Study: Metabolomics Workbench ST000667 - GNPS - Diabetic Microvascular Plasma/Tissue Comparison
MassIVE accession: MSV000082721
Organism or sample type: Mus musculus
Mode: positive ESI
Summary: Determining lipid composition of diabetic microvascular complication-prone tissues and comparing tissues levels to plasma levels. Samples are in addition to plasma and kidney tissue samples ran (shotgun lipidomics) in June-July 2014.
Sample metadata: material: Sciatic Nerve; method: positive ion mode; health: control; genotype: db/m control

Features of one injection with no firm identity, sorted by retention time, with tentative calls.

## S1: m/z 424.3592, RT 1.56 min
407.3372,"1.00" C22H47O6+ (loss of NH3)
406.2885,"0.06"
389.2336,"0.08"
282.1367,"0.03"
245.2312,"0.05"
239.1491,"0.32" C10H23O6+
195.0334,"0.04"
177.1209,"0.07"
177.1143,"0.10"
165.1289,"0.03"
149.0185,"0.07"
133.0863,"0.14"
89.0609,"0.11"
85.0313,"0.18"
71.0812,"0.04"
57.0717,"0.02"
-> Tentatively Laureth-5, CCCCCCCCCCCCOCCOCCOCCOCCOCCO or a related isomer (C22H46O6, [M+NH4]+). A better scan would help confirm this. Confidence 0.64.
Structure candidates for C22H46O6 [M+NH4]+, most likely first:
- Laureth-5, CCCCCCCCCCCCOCCOCCOCCOCCOCCO 30%
- not listed 70%

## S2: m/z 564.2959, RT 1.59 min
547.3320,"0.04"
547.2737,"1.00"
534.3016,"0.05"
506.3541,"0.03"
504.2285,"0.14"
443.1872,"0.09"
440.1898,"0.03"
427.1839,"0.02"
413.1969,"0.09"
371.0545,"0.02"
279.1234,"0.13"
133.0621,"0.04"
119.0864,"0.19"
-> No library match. No formula scored well. Precursor loses NH3 to 547.2737. Low-mass fragments fit 119.0864 C9H11+.

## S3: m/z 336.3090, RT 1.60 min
336.3111,"0.28" C18H42NO4+ (precursor)
319.2843,"1.00" C18H39O4+ (loss of NH3)
319.2037,"0.02"
151.0972,"0.38" C6H15O4+
133.0856,"0.07"
119.0826,"0.07"
99.1188,"0.04"
89.0612,"0.12"
85.1037,"0.04"
71.0864,"0.09" C5H11+
59.0627,"0.05"
57.0740,"0.13"
-> Tentatively Triethylene Glycol Monododecyl Ether, CCCCCCCCCCCCOCCOCCOCCO or a related isomer (C18H38O4, [M+NH4]+). Confidence 0.65.
Structure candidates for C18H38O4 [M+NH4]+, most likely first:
- Triethylene Glycol Monododecyl Ether, CCCCCCCCCCCCOCCOCCOCCO 65%
- 2-[2-[2-(10-methylundecoxy)ethoxy]ethoxy]ethanol, CC(C)CCCCCCCCCOCCOCCOCCO 7%
- 2-[2-[2-(3-methylundecoxy)ethoxy]ethoxy]ethanol, CCCCCCCCC(C)CCOCCOCCOCCO 4%
- 2-[2-[2-(9-methylundecoxy)ethoxy]ethoxy]ethanol, CCC(C)CCCCCCCCOCCOCCOCCO 4%
- not listed 20%

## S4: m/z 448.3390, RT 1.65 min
448.3401,"1.00" C25H47NNaO4+ (precursor)
439.8374,"0.02"
413.2807,"0.02"
390.0697,"0.03"
389.2661,"0.74" C22H38NaO4+ (loss of C3H9N)
389.0587,"0.03"
372.0523,"0.03"
254.0938,"0.09"
253.0852,"0.03"
196.0393,"0.07"
195.0344,"0.12"
116.9720,"0.03"
59.0623,"0.04"
-> Tentatively the lipid CAR 18:1 (C25H47NO4, [M+Na]+). Confidence 0.62.

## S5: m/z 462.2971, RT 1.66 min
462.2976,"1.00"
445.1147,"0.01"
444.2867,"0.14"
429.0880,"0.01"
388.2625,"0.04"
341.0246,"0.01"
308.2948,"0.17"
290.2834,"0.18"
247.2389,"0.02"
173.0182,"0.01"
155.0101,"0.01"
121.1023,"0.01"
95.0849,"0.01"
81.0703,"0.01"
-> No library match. Formula candidates: C23H45NO6P+ (78% of fragment height). Top candidate: [M+H]+ of C23H44NO6P. Under C23H45NO6P+: main product ions: 444.2867 C23H43NO5P+, 388.2625 C20H39NO4P+, 308.2948 C20H38NO+, 290.2834 C20H36N+, 155.0101 C3H8O5P+, 95.0849 C7H11+. Precursor loses H2O to 444.2867.

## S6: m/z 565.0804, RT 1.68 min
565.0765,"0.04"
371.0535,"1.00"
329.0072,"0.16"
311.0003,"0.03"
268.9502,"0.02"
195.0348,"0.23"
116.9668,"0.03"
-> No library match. Formula candidates: C27H22N2O8PS+ (96% of fragment height).

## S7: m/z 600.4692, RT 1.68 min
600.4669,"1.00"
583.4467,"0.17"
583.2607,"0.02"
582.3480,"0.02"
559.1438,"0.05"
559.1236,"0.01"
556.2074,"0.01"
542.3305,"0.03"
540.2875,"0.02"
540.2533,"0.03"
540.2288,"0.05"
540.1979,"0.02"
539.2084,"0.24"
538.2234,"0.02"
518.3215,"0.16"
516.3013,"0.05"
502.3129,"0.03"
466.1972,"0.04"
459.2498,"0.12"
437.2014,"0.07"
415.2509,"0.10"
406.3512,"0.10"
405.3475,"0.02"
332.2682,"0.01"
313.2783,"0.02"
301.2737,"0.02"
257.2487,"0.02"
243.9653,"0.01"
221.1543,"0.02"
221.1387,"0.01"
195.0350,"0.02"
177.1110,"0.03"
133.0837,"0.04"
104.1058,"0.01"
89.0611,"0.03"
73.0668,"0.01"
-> Tentative composition C30H66NO10+. A better scan would help confirm this.

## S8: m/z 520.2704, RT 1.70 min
520.2702,"0.16" C31H38NO6+ (precursor)
503.2415,"1.00" C31H35O6+ (loss of NH3)
461.2528,"0.05"
460.2556,"0.04"
457.2109,"0.04"
397.1703,"0.03"
383.1874,"0.08" C23H27O5+
383.1526,"0.04"
369.1663,"0.06"
293.1025,"0.02"
263.1283,"0.02"
249.1120,"0.16" C14H17O4+
184.0710,"0.03"
133.0643,"0.04" C9H9O+
119.0860,"0.18" C9H11+
119.0486,"0.04"
105.0708,"0.18" C8H9+
-> Tentative composition C31H38NO6+. Confidence 0.58.

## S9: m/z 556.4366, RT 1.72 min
556.4417,"1.00" C28H62NO9+ (precursor)
554.6589,"0.01"
539.4142,"0.29" C28H59O9+ (loss of NH3)
539.1410,"0.02"
518.2496,"0.02"
514.2312,"0.01"
498.3430,"0.10"
497.3420,"0.02"
496.2294,"0.01"
495.3901,"0.01" C26H55O8+ (loss of C2H7NO)
470.2211,"0.01"
457.2108,"0.01"
453.1791,"0.01"
451.3470,"0.01"
435.1982,"0.01"
415.2840,"0.04"
407.3294,"0.01"
373.1015,"0.03"
372.1067,"0.01"
371.2274,"0.10" C16H35O9+
371.1032,"0.02"
357.0655,"0.02"
355.0717,"0.02"
301.2709,"0.01"
283.1791,"0.01"
281.0502,"0.01"
257.2493,"0.03" C16H33O2+
224.0715,"0.01"
223.0622,"0.01"
221.1381,"0.01" C10H21O5+
213.2210,"0.01" C14H29O+
185.0783,"0.01"
184.0719,"0.02"
177.1108,"0.04"
133.0858,"0.06" C6H13O3+
89.0603,"0.04" C4H9O2+
-> Tentatively Octaethylene glycol monododecyl ether, CCCCCCCCCCCCOCCOCCOCCOCCOCCOCCOCCOCCO or a related isomer (C28H58O9, [M+NH4]+). Confidence 0.70.
Structure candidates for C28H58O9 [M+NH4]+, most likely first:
- Octaethylene glycol monododecyl ether, CCCCCCCCCCCCOCCOCCOCCOCCOCCOCCOCCOCCO 70%
- not listed 30%

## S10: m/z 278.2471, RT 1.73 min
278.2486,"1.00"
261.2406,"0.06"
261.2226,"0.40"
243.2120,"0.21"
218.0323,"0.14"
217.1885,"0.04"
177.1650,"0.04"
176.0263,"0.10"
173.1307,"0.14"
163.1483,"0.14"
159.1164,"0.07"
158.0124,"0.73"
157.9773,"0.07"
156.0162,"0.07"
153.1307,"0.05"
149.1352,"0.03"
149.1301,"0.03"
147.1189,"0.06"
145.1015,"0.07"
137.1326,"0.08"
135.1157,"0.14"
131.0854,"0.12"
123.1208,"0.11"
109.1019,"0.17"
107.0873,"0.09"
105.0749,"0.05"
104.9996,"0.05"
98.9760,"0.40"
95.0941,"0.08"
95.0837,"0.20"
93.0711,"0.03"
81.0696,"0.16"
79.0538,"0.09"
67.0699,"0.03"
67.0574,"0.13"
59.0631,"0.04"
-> Tentative composition C18H32NO+.

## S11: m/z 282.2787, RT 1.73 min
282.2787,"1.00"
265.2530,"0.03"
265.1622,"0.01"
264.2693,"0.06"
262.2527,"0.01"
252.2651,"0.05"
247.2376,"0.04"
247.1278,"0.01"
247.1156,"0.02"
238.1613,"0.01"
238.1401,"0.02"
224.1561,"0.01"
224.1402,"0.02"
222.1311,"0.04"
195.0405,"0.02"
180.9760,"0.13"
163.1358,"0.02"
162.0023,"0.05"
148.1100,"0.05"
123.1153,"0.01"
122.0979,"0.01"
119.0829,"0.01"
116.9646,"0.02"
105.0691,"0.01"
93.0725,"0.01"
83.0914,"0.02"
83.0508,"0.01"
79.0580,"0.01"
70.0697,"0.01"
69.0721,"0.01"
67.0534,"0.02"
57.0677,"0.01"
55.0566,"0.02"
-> Tentative composition C18H36NO+.

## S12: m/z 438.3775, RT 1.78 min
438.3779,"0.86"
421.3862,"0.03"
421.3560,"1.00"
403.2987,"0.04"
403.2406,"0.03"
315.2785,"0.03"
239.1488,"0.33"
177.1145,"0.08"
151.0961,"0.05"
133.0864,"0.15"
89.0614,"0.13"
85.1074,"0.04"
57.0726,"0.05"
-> Ion formula C23H52NO6+; adduct and structure open. A better scan would help confirm this.

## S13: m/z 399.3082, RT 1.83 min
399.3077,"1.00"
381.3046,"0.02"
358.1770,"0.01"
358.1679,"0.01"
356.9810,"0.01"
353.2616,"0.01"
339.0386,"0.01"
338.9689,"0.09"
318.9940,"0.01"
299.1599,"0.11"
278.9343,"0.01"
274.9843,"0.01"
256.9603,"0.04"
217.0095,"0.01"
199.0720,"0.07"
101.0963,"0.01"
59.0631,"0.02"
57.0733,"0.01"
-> Ion formula C21H44NaO5+; adduct and structure open. Another ion of the same compound would help confirm this.

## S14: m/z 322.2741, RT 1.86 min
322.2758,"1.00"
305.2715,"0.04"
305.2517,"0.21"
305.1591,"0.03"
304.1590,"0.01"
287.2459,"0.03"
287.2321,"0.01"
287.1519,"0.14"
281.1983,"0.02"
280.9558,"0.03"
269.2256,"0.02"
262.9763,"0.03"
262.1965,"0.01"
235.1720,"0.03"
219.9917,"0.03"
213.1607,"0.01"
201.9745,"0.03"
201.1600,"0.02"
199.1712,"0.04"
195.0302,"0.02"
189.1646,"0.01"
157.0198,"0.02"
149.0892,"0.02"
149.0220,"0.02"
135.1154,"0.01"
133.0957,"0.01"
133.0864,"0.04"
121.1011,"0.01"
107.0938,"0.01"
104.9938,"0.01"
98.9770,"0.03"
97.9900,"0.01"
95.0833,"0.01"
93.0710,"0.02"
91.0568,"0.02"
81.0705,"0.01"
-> Tentative composition C20H36NO2+.

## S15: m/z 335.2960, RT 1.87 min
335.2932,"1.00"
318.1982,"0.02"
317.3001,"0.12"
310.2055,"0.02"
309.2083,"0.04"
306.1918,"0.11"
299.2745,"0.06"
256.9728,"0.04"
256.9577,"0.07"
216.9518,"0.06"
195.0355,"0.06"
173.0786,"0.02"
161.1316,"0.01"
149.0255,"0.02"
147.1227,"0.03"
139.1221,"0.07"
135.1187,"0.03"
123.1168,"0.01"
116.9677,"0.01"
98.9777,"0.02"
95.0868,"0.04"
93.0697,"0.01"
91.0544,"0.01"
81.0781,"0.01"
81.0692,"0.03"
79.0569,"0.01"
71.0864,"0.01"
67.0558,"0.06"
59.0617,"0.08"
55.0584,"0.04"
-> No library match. No formula scored well. Low-mass fragments fit 123.1168 C9H15+, 93.0697 C7H9+, 91.0544 C7H7+, 81.0692 C6H9+, 71.0864 C5H11+.

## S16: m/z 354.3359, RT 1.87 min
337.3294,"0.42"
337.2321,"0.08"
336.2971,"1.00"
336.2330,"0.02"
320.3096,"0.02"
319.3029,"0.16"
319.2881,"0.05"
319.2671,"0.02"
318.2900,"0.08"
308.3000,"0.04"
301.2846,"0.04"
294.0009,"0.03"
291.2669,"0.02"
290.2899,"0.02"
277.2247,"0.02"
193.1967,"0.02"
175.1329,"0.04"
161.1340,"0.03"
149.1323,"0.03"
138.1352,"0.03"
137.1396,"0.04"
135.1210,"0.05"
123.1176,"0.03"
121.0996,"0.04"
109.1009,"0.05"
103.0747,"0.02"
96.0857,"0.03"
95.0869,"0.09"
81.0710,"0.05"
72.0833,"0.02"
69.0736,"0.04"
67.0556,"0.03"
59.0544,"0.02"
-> Tentative composition C22H44NO2+. Some main peaks are unassigned, so the spectrum may be mixed.
